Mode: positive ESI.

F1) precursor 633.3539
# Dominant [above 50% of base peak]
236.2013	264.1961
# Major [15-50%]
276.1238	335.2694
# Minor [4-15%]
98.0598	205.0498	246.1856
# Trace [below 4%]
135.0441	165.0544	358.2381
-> Formula candidates: C37H49N2O7+ (96% of fragment height). By mass alone: 98.0598 C5H8NO+. RT 11.8 min.

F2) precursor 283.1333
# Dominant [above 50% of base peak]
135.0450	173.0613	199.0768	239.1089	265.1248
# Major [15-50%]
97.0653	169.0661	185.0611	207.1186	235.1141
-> By mass alone: 97.0653 C6H9O+. RT 11.8 min.

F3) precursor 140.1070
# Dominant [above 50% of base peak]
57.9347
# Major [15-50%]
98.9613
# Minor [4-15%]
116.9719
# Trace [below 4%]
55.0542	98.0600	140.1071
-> Tentative composition C8H14NO+. Some main peaks are unassigned, so the spectrum may be mixed. RT 11.8 min.

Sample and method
Sample origin: Piper
Mass spectrometer: Orbitrap ID-X
Preparation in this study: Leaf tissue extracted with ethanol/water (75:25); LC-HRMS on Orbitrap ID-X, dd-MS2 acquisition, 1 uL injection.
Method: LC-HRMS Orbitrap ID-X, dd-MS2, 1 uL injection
Material: leaf
Extract: ethanol/water 75:25
Data set: Piper Plants LC-HRMS Screening
MassIVE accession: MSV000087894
